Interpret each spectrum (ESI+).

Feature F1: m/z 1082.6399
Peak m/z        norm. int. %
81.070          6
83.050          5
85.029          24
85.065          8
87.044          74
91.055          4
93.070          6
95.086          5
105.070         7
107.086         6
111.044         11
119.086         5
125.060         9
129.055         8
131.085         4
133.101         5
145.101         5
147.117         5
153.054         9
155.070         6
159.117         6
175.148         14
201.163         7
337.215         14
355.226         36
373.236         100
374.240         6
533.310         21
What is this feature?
By mass alone: 159.117 C12H15+, 155.070 C8H11O3+, 153.054 C8H9O3+, 145.101 C11H13+, 129.055 C6H9O3+, 125.060 C7H9O2+, 119.086 C9H11+, 111.044 C6H7O2+, 107.086 C8H11+, 105.070 C8H9+, 93.070 C7H9+, 87.044 C4H7O2+, 85.065 C5H9O+, 85.029 C4H5O2+, 83.050 C5H7O+, 81.070 C6H9+. No formula scored well. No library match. Energy setting: 27.5.

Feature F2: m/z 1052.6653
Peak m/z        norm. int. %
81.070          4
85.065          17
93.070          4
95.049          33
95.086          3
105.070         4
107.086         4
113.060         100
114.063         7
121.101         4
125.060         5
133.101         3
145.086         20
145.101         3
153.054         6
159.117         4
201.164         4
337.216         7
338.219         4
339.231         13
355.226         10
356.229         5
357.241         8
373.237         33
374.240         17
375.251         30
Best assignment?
By mass alone: 153.054 C8H9O3+, 145.086 C7H13O3+, 125.060 C7H9O2+, 113.060 C6H9O2+, 95.049 C6H7O+, 85.065 C5H9O+. No formula scored well. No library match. Energy setting: 27.5.

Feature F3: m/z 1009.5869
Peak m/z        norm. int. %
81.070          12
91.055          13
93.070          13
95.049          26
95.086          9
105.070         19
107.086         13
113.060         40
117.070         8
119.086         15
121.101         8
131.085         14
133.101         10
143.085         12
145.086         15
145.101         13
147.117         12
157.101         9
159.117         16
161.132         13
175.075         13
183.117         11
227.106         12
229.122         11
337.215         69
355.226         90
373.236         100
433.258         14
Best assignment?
By mass alone: 161.132 C12H17+, 159.117 C12H15+, 157.101 C12H13+, 147.117 C11H15+, 145.101 C11H13+, 145.086 C7H13O3+, 143.085 C11H11+, 133.101 C10H13+, 131.085 C10H11+, 121.101 C9H13+, 119.086 C9H11+, 117.070 C9H9+, 113.060 C6H9O2+, 107.086 C8H11+, 105.070 C8H9+, 95.086 C7H11+, 95.049 C6H7O+, 93.070 C7H9+, 91.055 C7H7+, 81.070 C6H9+. No formula scored well. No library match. Energy setting: 27.5.

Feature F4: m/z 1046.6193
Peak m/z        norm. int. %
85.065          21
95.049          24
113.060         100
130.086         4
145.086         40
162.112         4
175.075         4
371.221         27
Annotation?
By mass alone: 145.086 C7H13O3+, 113.060 C6H9O2+, 95.049 C6H7O+, 85.065 C5H9O+. No formula scored well. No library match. Energy setting: 27.5.

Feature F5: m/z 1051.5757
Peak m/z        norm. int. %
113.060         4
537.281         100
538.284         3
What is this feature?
The ion is C60H84NaO14+. Some main peaks are unassigned, so the spectrum may be mixed. Energy setting: 27.5.

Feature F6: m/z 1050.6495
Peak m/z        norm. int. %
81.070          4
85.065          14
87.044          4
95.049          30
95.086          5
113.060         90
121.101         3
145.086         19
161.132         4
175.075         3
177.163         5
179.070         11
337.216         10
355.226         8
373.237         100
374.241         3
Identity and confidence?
By mass alone: 145.086 C7H13O3+, 113.060 C6H9O2+, 95.086 C7H11+, 95.049 C6H7O+, 85.065 C5H9O+. No formula scored well. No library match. Energy setting: 27.5.

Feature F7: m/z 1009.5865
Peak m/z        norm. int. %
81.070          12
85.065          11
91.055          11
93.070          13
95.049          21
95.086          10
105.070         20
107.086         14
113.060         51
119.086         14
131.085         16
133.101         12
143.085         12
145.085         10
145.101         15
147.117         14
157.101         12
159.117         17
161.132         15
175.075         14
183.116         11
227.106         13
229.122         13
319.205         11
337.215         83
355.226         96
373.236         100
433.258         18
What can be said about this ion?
By mass alone: 161.132 C12H17+, 159.117 C12H15+, 157.101 C12H13+, 147.117 C11H15+, 143.085 C11H11+, 133.101 C10H13+, 131.085 C10H11+, 119.086 C9H11+, 113.060 C6H9O2+, 107.086 C8H11+, 105.070 C8H9+, 95.086 C7H11+, 95.049 C6H7O+, 93.070 C7H9+, 91.055 C7H7+, 85.065 C5H9O+, 81.070 C6H9+. No formula scored well. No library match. Energy setting: 27.5.

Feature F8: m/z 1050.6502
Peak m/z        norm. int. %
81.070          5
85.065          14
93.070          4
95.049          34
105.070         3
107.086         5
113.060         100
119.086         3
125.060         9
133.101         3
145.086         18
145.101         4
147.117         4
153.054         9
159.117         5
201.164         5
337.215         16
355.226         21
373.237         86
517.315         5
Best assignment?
By mass alone: 153.054 C8H9O3+, 145.086 C7H13O3+, 125.060 C7H9O2+, 113.060 C6H9O2+, 107.086 C8H11+, 95.049 C6H7O+, 85.065 C5H9O+. No formula scored well. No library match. Energy setting: 27.5.

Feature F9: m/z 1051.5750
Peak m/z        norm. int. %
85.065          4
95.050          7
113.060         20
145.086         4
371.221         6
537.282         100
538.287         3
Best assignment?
The ion is C60H84NaO14+. Some main peaks are unassigned, so the spectrum may be mixed. Energy setting: 27.5.

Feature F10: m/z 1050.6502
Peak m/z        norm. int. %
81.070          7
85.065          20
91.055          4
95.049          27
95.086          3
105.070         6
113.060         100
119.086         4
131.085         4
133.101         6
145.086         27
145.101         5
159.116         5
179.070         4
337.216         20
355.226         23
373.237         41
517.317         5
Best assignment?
By mass alone: 145.101 C11H13+, 145.086 C7H13O3+, 133.101 C10H13+, 113.060 C6H9O2+, 105.070 C8H9+, 95.049 C6H7O+, 85.065 C5H9O+, 81.070 C6H9+. No formula scored well. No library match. Energy setting: 27.5.

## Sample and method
Source given for the study: Crataegus pinnatifida
Mass spectrometer: Q Exactive
Project: Reference metabolome of Crataegus pinnatifida, several tissues, redundant spectra removed
